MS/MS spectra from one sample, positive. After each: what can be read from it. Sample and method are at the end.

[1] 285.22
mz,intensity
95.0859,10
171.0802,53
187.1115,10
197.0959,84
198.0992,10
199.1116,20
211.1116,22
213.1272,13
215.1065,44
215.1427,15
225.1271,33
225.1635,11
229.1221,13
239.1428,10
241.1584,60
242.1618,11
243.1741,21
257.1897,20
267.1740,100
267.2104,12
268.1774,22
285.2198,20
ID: No annotation. It comes off at 2916 s.

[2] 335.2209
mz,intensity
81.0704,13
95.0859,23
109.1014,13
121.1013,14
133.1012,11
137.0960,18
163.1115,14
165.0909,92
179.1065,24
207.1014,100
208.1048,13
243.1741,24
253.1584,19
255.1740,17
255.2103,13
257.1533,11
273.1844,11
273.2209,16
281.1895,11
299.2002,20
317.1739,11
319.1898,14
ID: Low-mass fragments fit 165.0909 C10H13O2+, 163.1115 C11H15O+, 137.0960 C9H13O+, 133.1012 C10H13+, 121.1013 C9H13+, 109.1014 C8H13+. It comes off at 2916 s.

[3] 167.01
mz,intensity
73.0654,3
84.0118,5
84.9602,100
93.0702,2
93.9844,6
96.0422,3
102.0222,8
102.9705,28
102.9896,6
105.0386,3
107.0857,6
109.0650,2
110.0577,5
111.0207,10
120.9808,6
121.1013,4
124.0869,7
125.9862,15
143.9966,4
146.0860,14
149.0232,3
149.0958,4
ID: No confident match or formula. It comes off at 2918 s.

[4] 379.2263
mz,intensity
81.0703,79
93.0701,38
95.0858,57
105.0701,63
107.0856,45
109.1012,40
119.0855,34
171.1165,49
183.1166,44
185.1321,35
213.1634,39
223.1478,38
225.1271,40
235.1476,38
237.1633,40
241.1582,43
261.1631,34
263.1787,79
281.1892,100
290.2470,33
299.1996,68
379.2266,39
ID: Low-mass fragments fit 171.1165 C13H15+, 119.0855 C9H11+, 109.1012 C8H13+, 107.0856 C8H11+, 105.0701 C8H9+, 95.0858 C7H11+, 93.0701 C7H9+. It comes off at 2913 s.

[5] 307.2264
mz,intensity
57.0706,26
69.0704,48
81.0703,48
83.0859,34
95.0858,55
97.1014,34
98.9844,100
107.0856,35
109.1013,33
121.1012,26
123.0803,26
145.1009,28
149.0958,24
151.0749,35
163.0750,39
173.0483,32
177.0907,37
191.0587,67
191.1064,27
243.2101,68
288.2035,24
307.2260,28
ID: Low-mass fragments fit 149.0958 C10H13O+, 145.1009 C11H13+, 123.0803 C8H11O+, 121.1012 C9H13+, 109.1013 C8H13+, 107.0856 C8H11+, 97.1014 C7H13+, 95.0858 C7H11+. It comes off at 2915 s.

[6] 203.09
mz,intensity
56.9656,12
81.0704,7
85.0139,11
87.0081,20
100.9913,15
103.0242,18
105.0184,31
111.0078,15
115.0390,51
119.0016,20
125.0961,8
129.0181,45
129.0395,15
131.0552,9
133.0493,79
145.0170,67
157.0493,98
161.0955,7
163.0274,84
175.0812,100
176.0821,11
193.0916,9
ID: Low-mass fragments fit 157.0493 C7H9O4+, 133.0493 C5H9O4+, 129.0181 C5H5O4+, 125.0961 C8H13O+, 115.0390 C5H7O3+, 105.0184 C3H5O4+. It comes off at 2917 s.

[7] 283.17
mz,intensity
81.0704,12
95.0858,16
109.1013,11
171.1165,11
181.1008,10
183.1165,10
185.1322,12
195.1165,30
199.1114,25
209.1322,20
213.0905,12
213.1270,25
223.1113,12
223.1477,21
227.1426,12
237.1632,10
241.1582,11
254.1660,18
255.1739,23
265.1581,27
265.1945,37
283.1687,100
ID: Low-mass fragments fit 171.1165 C13H15+, 109.1013 C8H13+, 95.0858 C7H11+. It comes off at 2927 s.

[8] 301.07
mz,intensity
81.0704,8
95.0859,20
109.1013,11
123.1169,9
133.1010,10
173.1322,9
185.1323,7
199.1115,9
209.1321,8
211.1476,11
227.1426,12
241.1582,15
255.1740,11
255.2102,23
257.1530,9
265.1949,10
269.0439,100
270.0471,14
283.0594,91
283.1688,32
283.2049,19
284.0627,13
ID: Low-mass fragments fit 133.1010 C10H13+, 95.0859 C7H11+. It comes off at 2916 s.

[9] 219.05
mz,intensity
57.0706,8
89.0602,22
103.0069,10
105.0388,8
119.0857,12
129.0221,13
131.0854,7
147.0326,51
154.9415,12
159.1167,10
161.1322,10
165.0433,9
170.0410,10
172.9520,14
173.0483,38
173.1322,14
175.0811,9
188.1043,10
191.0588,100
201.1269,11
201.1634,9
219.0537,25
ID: No confident match or formula. It comes off at 2923 s.

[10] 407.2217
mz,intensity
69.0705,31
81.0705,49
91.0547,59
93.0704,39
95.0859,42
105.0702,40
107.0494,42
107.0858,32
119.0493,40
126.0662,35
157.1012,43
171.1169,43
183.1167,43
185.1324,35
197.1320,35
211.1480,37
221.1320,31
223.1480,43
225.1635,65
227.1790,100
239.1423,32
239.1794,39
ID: Low-mass fragments fit 171.1169 C13H15+, 157.1012 C12H13+, 126.0662 C5H8N3O+, 107.0858 C8H11+, 107.0494 C7H7O+, 105.0702 C8H9+. It comes off at 2918 s.

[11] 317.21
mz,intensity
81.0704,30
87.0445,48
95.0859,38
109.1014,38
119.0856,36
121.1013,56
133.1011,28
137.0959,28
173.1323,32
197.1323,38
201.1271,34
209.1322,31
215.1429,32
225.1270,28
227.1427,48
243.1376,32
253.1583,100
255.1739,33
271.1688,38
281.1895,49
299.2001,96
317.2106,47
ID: Low-mass fragments fit 173.1323 C13H17+, 137.0959 C9H13O+, 133.1011 C10H13+, 121.1013 C9H13+, 119.0856 C9H11+, 109.1014 C8H13+. It comes off at 2922 s.

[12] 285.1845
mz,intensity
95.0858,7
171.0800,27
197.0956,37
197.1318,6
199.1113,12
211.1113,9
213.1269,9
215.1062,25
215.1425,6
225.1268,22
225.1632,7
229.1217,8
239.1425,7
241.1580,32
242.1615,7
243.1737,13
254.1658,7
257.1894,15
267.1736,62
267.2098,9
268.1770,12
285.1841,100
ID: Low-mass fragments fit 95.0858 C7H11+. It comes off at 2920 s.

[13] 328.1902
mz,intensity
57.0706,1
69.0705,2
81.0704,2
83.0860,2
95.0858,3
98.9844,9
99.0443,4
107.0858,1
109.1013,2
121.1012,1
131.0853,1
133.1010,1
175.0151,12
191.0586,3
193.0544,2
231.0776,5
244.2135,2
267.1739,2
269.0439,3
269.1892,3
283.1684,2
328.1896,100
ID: Low-mass fragments fit 133.1010 C10H13+, 131.0853 C10H11+, 121.1012 C9H13+, 109.1013 C8H13+, 107.0858 C8H11+, 99.0443 C5H7O2+, 95.0858 C7H11+. It comes off at 2914 s.

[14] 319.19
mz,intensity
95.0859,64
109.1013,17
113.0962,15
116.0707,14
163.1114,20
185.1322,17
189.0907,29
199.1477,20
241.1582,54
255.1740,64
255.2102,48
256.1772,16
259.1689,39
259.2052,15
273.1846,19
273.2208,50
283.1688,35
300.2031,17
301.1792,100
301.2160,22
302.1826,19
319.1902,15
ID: Low-mass fragments fit 163.1114 C11H15O+, 116.0707 C5H10NO2+, 113.0962 C7H13O+, 109.1013 C8H13+, 95.0859 C7H11+. It comes off at 2922 s.

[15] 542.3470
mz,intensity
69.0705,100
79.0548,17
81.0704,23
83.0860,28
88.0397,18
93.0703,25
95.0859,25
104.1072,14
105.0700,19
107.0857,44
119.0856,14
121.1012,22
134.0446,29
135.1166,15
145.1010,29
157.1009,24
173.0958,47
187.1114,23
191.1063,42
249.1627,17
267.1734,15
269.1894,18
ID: Low-mass fragments fit 157.1009 C12H13+, 145.1010 C11H13+, 135.1166 C10H15+, 121.1012 C9H13+, 119.0856 C9H11+, 107.0857 C8H11+, 105.0700 C8H9+, 104.1072 C5H14NO+, 95.0859 C7H11+, 93.0703 C7H9+, 88.0397 C3H6NO2+. It comes off at 2925 s.

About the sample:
Organism: Aspergillus wentii
Acquired on: Q Exactive
Title: FAC-MS A terreus
